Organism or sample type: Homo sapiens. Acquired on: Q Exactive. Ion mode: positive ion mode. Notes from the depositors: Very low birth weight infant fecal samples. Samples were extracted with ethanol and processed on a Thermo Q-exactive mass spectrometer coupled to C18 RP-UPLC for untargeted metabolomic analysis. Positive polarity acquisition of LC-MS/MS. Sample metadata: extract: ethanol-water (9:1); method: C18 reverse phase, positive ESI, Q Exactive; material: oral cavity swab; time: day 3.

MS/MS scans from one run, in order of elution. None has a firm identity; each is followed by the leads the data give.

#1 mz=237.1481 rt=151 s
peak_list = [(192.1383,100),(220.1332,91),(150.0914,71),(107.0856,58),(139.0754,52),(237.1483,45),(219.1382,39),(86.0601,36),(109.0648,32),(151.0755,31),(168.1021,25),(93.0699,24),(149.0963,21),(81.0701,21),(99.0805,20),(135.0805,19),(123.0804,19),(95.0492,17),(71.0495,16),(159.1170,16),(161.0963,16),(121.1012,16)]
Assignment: Ion C14H21O3+, likely [M+H]+ of C14H20O3; structure open. (p = 0.86).
Annotated peaks: 71.0495: C4H7O+ | 81.0701: C6H9+ | 93.0699: C7H9+ | 95.0492: C6H7O+ | 99.0805: C6H11O+ | 107.0856: C8H11+ | 109.0648: C7H9O+ | 139.0754: C8H11O2+ (C6H10O lost) | 151.0755: C9H11O2+ (C5H10O lost) | 159.1170: C12H15+ (C2H6O3 lost) | 161.0963: C11H13O+ (C3H8O2 lost) | 219.1382: C14H19O2+ (H2O lost) | 237.1483: precursor

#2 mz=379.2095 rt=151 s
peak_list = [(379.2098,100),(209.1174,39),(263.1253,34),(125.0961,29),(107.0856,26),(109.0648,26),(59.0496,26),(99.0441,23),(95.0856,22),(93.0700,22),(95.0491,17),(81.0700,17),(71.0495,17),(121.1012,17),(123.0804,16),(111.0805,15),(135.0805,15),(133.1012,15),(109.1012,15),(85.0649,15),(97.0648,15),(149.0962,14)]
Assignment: Tentative composition C19H32NaO6+. Another ion of the same compound would help confirm this. (p = 0.80).
Annotated peaks: 59.0496: C3H7O+ | 71.0495: C4H7O+ | 81.0700: C6H9+ | 85.0649: C5H9O+ | 93.0700: C7H9+ | 95.0491: C6H7O+ | 95.0856: C7H11+ | 97.0648: C6H9O+ | 99.0441: C5H7O2+ | 107.0856: C8H11+ | 109.0648: C7H9O+ | 109.1012: C8H13+ | 111.0805: C7H11O+ | 209.1174: C12H17O3+ | 263.1253: C13H20NaO4+ | 379.2098: precursor

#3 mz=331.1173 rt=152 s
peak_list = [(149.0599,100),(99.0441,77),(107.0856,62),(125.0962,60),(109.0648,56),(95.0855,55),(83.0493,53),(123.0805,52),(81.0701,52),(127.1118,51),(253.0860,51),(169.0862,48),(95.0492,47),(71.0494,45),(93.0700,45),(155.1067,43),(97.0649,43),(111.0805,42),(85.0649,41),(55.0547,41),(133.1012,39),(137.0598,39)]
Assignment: Ion C18H19O6+, likely [M+H]+ of C18H18O6; structure open. This scan alone may not settle the call. (p = 0.79).
Annotated peaks: 55.0547: C4H7+ | 71.0494: C4H7O+ | 81.0701: C6H9+ | 83.0493: C5H7O+ | 85.0649: C5H9O+ | 93.0700: C7H9+ | 95.0492: C6H7O+ | 95.0855: C7H11+ | 97.0649: C6H9O+ | 99.0441: C5H7O2+ | 107.0856: C8H11+ | 109.0648: C7H9O+ | 111.0805: C7H11O+ | 137.0598: C8H9O2+ | 149.0599: C9H9O2+ | 169.0862: C9H13O3+ | 253.0860: C16H13O3+ (C2H6O3 lost)
